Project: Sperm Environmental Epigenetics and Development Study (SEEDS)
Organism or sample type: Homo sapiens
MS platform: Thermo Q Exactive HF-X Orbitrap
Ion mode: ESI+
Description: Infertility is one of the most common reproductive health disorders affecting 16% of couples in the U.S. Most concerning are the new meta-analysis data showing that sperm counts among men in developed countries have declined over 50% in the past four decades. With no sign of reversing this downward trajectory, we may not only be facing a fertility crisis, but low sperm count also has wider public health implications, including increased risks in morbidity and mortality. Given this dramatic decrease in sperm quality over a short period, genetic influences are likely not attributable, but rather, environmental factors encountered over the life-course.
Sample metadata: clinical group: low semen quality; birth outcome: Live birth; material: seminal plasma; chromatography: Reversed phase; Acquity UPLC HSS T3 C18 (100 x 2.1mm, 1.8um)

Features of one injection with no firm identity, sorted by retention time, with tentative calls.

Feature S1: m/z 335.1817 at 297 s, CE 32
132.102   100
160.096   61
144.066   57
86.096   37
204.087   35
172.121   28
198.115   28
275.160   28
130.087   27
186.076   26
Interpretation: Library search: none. No formula scored well. Mass differences fit C8H13NO5 to 132.102. By mass alone: 144.066 C6H10NO3+, 132.102 C6H14NO2+, 130.087 C6H12NO2+, 86.096 C5H12N+. The spectrum may be mixed.

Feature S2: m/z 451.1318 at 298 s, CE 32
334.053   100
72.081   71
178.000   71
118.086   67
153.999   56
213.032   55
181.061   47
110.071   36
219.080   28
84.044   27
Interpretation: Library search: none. Candidate ion formulas, none certain: C16H27N4O7S2+ 0.11. By mass alone: 118.086 C5H12NO2+, 110.071 C5H8N3+, 84.044 C4H6NO+, 72.081 C4H10N+.

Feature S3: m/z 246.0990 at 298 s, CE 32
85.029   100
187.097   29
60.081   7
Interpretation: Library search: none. No formula scored well. By mass alone: 85.029 C4H5O2+, 60.081 C3H10N+. The spectrum may be mixed.

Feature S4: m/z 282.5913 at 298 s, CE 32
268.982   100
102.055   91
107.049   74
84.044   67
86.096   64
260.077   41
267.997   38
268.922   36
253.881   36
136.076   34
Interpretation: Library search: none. No formula scored well.

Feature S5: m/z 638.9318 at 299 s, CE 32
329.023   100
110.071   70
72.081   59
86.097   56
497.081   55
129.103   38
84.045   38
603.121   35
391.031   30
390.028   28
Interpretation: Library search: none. No formula scored well. By mass alone: 129.103 C6H13N2O+, 110.071 C5H8N3+, 86.097 C5H12N+, 84.045 C4H6NO+, 72.081 C4H10N+. The spectrum may be mixed.

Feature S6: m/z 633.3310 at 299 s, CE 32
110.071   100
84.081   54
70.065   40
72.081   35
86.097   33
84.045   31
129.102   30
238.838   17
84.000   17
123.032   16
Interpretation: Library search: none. No formula scored well. By mass alone: 129.102 C6H13N2O+, 110.071 C5H8N3+, 86.097 C5H12N+, 84.081 C5H10N+, 84.045 C4H6NO+, 72.081 C4H10N+, 70.065 C4H8N+. The spectrum may be mixed.

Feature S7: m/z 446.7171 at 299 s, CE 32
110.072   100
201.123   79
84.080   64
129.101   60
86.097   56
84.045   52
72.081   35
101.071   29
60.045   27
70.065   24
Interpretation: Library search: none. No formula scored well. By mass alone: 110.072 C5H8N3+, 101.071 C4H9N2O+, 86.097 C5H12N+, 84.045 C4H6NO+, 72.081 C4H10N+, 70.065 C4H8N+, 60.045 C2H6NO+. The spectrum may be mixed.

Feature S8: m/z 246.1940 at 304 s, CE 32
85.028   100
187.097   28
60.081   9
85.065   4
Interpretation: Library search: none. No formula scored well. By mass alone: 60.081 C3H10N+. The spectrum may be mixed.
